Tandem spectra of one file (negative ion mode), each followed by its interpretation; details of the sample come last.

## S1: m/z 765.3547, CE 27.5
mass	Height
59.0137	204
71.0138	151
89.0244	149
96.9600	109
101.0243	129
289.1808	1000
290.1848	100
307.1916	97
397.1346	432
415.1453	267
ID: Tentative composition C35H57O18-.

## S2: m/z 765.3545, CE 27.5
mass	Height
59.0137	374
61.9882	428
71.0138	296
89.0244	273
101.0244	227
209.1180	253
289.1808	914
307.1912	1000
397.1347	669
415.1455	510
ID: Tentative composition C35H57O18-.

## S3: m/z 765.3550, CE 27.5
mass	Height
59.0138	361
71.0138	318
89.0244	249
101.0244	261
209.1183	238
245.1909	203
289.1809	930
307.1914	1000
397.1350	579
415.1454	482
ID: Tentative composition C35H57O18-.

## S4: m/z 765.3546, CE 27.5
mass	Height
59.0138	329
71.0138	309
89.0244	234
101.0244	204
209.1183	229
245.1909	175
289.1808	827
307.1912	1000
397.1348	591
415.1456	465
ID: Tentative composition C35H57O18-.

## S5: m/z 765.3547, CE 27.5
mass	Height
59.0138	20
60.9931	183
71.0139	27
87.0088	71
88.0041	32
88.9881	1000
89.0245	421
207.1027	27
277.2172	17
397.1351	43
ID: Low-mass fragments fit 89.0245 C3H5O3-, 87.0088 C3H3O3-. Possible markers: 89.0245 (lactate). Formula: undetermined. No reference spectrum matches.

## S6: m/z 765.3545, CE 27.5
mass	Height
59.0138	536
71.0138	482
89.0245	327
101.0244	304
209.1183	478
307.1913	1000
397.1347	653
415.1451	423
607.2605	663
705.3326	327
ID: Tentative composition C35H57O18-.

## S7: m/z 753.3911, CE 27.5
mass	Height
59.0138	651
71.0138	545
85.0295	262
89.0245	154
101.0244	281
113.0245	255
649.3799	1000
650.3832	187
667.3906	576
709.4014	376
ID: C35H61O17-; most likely C35H62O17 as [M-H]-. No structure assigned.

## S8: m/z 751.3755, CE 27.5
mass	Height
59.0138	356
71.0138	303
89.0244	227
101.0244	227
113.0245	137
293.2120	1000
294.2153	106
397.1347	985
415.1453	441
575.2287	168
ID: Low-mass fragments fit 113.0245 C5H5O3-, 101.0244 C4H5O3-, 89.0244 C3H5O3-, 71.0138 C3H3O2-, 59.0138 C2H3O2-. Possible markers: 89.0244 (lactate). Formula: undetermined. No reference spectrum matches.

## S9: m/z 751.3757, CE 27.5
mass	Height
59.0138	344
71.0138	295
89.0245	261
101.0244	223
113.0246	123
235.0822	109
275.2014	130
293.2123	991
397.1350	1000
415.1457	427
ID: Low-mass fragments fit 113.0246 C5H5O3-, 101.0244 C4H5O3-, 89.0245 C3H5O3-, 71.0138 C3H3O2-, 59.0138 C2H3O2-. Possible markers: 89.0245 (lactate). Formula: undetermined. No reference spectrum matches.

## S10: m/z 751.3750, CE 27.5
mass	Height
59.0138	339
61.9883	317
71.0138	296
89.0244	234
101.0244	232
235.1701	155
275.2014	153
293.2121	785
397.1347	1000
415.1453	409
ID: Low-mass fragments fit 101.0244 C4H5O3-, 89.0244 C3H5O3-, 71.0138 C3H3O2-, 59.0138 C2H3O2-. Possible markers: 89.0244 (lactate). Formula: undetermined. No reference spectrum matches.

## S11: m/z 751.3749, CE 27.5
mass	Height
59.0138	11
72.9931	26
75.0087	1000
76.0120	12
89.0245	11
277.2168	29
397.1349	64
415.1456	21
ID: Low-mass fragments fit 75.0087 C2H3O3-. Candidate ion formulas, none certain: C40H55N4O8S- 0.08. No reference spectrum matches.

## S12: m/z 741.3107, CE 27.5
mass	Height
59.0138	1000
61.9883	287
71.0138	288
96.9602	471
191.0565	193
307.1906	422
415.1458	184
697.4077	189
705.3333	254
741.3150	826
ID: Low-mass fragments fit 71.0138 C3H3O2-, 59.0138 C2H3O2-. Formula: undetermined. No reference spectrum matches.

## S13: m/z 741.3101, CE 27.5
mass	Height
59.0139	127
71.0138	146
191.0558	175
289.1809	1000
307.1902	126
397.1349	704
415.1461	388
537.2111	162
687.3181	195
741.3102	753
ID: Low-mass fragments fit 71.0138 C3H3O2-, 59.0139 C2H3O2-. Formula: undetermined. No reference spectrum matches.

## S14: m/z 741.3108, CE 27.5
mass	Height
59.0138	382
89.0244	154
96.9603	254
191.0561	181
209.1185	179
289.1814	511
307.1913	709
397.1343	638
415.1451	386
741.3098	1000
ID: Low-mass fragments fit 89.0244 C3H5O3-, 59.0138 C2H3O2-. Possible markers: 89.0244 (lactate). Formula: undetermined. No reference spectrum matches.

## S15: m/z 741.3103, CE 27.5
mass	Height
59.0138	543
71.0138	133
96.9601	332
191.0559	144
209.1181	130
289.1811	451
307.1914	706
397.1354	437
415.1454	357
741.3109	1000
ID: Low-mass fragments fit 71.0138 C3H3O2-, 59.0138 C2H3O2-. Formula: undetermined. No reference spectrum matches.

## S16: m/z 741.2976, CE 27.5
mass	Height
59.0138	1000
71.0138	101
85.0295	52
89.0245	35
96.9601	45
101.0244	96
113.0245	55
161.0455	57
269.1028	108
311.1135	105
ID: Tentative composition C35H49O17-.

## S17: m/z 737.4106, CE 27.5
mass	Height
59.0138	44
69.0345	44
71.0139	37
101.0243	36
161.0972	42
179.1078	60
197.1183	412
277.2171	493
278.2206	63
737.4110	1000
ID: C39H61O13-; most likely C39H62O13 as [M-H]-. No structure assigned.

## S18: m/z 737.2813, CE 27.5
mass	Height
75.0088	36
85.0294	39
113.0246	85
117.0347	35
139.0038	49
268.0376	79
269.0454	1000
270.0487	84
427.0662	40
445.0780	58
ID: Tentative composition C39H45O14-.

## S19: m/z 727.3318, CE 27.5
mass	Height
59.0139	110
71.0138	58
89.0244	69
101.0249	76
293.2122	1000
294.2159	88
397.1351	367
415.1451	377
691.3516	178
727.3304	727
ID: Tentative composition C33H56ClO15-.

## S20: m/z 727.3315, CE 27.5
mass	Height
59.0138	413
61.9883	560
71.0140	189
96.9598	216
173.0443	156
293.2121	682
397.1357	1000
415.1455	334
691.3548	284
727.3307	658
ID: Tentative composition C33H56ClO15-.

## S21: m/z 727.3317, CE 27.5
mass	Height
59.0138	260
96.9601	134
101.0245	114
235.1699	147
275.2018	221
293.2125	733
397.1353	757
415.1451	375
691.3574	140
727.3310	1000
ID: Losses from the precursor: HCl to 691.3574. Tentative composition C33H56ClO15-.

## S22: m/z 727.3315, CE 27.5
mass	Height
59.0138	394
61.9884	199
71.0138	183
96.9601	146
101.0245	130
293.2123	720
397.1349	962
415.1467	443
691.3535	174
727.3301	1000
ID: Tentative composition C33H56ClO15-.

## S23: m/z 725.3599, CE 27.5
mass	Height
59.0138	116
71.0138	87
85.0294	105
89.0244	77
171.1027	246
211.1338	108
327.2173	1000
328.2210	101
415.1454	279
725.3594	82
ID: Tentative composition C33H57O17-.

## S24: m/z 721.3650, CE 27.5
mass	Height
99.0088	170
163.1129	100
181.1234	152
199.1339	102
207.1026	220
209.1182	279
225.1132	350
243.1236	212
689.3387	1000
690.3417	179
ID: C34H57O16-; most likely C34H58O16 as [M-H]-. No structure assigned.

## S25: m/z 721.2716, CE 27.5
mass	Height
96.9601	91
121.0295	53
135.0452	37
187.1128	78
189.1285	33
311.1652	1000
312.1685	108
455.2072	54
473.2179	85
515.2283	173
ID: C35H45O16-; most likely C35H46O16 as [M-H]-. No structure assigned.

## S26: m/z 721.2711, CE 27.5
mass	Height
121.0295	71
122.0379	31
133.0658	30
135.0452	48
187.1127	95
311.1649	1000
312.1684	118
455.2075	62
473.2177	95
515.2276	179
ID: C35H45O16-; most likely C35H46O16 as [M-H]-. No structure assigned.

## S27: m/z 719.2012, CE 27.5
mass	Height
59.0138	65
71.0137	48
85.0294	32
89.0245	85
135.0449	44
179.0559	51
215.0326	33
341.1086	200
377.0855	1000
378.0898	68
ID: Low-mass fragments fit 89.0245 C3H5O3-, 59.0138 C2H3O2-. Formula: undetermined. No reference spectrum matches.

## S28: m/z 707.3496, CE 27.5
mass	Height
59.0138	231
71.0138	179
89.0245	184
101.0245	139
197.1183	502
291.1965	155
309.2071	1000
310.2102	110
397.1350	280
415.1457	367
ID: Tentative composition C33H55O16-.

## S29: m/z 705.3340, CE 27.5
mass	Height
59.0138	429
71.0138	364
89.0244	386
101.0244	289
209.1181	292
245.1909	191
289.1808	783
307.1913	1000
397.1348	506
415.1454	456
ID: Low-mass fragments fit 101.0244 C4H5O3-, 89.0244 C3H5O3-, 71.0138 C3H3O2-, 59.0138 C2H3O2-. Possible markers: 89.0244 (lactate). Formula: undetermined. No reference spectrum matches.

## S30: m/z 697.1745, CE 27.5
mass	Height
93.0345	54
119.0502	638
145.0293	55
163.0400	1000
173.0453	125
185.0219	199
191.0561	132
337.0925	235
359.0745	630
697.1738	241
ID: Low-mass fragments fit 119.0502 C8H7O-, 93.0345 C6H5O-. Formula: undetermined. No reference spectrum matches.

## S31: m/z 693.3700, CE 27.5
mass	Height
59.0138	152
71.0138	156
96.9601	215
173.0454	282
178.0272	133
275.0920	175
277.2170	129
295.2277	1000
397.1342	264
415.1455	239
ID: Tentative composition C33H57O15-.

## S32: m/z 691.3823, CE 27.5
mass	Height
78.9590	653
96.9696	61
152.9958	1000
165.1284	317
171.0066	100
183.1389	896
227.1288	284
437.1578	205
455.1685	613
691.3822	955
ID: Tentative composition C34H60O12P-.

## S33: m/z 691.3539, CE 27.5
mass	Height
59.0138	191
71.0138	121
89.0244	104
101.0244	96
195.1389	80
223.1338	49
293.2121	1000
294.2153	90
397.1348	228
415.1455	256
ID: Tentative composition C33H55O15-.

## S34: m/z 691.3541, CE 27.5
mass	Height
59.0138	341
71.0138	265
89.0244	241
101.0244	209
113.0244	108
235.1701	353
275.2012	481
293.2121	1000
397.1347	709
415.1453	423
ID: Tentative composition C33H55O15-.

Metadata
Source given for the study: Broussonetia papyrifera
Mass spectrometer: Q Exactive
Dataset: Reference metabolome of Broussonetia papyrifera, several tissues, redundant spectra removed
